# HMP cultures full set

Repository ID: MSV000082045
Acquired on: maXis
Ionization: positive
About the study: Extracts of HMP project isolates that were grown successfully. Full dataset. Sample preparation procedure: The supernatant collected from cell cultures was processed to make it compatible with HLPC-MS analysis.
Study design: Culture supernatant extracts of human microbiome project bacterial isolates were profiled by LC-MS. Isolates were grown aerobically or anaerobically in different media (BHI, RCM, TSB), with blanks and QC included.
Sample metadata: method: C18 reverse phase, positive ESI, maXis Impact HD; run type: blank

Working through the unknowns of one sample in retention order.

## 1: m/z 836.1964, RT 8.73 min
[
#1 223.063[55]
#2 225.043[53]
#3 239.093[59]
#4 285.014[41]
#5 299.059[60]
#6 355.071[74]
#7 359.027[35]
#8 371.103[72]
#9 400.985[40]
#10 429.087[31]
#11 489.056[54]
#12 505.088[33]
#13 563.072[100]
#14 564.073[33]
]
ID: Likely siloxane background ion. Confidence 0.95.

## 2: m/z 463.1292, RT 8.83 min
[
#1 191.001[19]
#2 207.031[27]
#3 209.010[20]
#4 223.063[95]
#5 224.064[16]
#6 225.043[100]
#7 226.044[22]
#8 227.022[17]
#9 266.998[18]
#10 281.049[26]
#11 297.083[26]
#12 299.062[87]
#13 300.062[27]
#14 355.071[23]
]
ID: No confident formula. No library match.

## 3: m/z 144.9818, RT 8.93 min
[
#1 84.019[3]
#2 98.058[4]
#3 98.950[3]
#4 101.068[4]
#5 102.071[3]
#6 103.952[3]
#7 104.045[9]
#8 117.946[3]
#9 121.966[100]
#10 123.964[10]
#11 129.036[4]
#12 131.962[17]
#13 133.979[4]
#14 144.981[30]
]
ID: Ion formula probably C5H2N2NaS+. A better scan would help confirm this. Some main peaks are unassigned, so the spectrum may be mixed.

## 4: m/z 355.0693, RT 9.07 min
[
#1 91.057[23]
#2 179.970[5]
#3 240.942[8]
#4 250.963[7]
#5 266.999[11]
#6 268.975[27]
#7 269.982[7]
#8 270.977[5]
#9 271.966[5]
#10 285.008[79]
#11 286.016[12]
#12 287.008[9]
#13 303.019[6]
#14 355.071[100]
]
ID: Likely siloxane background ion. Confidence 0.95.

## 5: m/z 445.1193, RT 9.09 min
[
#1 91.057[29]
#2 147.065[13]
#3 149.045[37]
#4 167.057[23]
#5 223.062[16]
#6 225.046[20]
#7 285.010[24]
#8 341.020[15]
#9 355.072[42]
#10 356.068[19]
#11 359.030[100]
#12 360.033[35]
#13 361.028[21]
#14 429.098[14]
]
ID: Likely siloxane background ion. A better scan would help confirm this. Confidence 0.92.

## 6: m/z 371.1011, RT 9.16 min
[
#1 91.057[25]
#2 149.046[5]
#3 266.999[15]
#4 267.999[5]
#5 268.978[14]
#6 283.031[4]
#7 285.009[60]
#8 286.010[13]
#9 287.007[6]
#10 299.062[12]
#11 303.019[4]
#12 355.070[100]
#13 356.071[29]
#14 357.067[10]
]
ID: Likely siloxane background ion. Confidence 0.95.

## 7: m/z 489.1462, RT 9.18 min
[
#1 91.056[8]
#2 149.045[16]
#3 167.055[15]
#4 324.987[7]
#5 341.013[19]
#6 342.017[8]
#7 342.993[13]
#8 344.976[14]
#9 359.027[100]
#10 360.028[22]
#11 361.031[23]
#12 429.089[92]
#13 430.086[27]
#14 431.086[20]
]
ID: Likely siloxane background ion. Confidence 0.95.

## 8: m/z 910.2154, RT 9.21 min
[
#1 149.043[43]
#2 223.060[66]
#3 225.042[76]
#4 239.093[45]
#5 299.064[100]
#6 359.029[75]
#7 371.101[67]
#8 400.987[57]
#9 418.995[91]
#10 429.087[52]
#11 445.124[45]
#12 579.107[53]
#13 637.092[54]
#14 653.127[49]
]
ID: Likely siloxane background ion. A better scan would help confirm this. Confidence 0.93.

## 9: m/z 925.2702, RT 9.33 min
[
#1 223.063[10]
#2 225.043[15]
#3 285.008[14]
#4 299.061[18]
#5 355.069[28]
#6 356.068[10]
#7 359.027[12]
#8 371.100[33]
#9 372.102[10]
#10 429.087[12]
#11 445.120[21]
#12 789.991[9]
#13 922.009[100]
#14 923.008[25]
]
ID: Likely siloxane background ion. A better scan would help confirm this. Confidence 0.93.

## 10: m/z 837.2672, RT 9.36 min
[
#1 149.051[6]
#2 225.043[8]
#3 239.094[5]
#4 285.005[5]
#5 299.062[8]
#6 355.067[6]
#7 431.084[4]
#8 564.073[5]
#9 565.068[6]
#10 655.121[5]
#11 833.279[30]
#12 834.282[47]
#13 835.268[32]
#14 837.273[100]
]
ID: Likely siloxane background ion. A better scan would help confirm this. Confidence 0.93.

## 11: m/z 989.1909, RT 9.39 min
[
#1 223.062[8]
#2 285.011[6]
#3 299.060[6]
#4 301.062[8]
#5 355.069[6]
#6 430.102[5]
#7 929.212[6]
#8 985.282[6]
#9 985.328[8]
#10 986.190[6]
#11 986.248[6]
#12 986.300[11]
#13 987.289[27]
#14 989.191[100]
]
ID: No confident formula. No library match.

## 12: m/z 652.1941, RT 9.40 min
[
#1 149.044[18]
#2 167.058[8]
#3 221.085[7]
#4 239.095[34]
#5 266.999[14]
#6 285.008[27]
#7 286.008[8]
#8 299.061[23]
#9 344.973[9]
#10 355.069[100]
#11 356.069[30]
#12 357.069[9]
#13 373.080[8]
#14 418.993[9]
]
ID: Likely siloxane background ion. Confidence 0.95.

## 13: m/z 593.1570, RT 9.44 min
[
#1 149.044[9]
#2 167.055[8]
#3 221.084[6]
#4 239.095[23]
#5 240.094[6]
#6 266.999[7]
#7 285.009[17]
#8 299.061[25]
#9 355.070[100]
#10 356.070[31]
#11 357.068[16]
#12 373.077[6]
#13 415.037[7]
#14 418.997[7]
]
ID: Likely siloxane background ion. Confidence 0.95.

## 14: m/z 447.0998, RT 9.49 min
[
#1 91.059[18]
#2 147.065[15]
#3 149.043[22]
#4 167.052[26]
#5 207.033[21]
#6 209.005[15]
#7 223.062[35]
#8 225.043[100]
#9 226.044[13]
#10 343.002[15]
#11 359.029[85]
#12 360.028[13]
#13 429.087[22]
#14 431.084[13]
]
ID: Likely siloxane background ion. Confidence 0.95.

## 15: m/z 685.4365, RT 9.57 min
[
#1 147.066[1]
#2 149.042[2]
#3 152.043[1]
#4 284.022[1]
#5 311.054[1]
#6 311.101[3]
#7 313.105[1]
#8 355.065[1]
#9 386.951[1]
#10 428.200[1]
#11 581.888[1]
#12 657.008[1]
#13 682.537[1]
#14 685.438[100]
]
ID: Ion formula probably C42H63NaO4P+. A better scan would help confirm this.

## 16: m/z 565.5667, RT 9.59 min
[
#1 281.296[17] (C18H37N2+)
#2 282.279[87] (C18H36NO+)
#3 283.284[26]
#4 299.306[33] (C18H39N2O+)
#5 300.308[6]
#6 309.326[22] (C20H41N2+)
#7 310.261[3]
#8 310.309[100] (C20H40NO+)
#9 311.315[13]
#10 312.317[4]
#11 327.338[22] (C20H43N2O+)
#12 328.336[10]
#13 415.039[4]
#14 565.566[64] (C36H73N2O2+ precursor)
]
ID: [M+H]+ of C36H72N2O2; probably N-[2-(hexadecanoylamino)ethyl]octadecanamide, CCCCCCCCCCCCCCCCCC(=O)NCCNC(=O)CCCCCCCCCCCCCCC or a near isomer. Class: Fatty Acyls. Confidence 0.72.
Candidates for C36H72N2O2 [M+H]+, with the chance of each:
N-[2-(hexadecanoylamino)ethyl]octadecanamide, CCCCCCCCCCCCCCCCCC(=O)NCCNC(=O)CCCCCCCCCCCCCCC: 0.72
other: 0.28

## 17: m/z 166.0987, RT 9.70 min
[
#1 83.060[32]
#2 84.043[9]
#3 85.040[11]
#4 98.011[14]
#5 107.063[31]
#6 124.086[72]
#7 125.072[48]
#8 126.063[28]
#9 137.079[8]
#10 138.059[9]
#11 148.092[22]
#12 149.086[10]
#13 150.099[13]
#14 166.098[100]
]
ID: Ion formula probably C8H12N3O+. A better scan would help confirm this.

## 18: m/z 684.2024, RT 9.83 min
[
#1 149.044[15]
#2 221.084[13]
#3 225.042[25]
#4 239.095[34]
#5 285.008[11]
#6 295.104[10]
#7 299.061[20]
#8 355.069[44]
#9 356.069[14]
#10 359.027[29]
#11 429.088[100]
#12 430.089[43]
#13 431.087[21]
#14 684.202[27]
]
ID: Likely siloxane background ion. A better scan would help confirm this. Confidence 0.93.

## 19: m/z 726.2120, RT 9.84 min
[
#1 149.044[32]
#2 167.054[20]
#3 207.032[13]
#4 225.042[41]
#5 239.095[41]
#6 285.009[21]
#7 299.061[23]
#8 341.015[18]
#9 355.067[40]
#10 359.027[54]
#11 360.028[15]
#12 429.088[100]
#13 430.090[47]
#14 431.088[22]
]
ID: Likely siloxane background ion. Confidence 0.95.

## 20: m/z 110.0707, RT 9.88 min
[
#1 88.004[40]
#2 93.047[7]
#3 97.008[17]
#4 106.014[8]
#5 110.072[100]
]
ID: Likely formula C5H7N3 ([M+H]+, ion C5H8N3+).

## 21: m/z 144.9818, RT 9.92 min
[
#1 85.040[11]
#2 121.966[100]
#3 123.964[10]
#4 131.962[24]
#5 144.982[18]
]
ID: Likely inorganic or metal-containing ion. Confidence 0.80.

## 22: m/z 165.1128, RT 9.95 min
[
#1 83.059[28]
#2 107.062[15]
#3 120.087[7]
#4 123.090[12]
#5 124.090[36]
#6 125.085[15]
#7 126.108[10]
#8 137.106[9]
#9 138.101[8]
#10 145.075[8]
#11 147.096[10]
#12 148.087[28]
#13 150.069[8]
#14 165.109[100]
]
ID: The ion at 83.059 would be the monomer if this is a proton-bound dimer. Neutral losses: HCN to 138.101. No confident formula. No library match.

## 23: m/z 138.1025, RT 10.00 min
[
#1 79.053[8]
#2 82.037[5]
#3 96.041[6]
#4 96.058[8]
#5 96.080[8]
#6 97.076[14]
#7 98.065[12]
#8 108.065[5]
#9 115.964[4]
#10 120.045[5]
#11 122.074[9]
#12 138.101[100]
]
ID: Ion formula C7H12N3+; adduct and structure open.
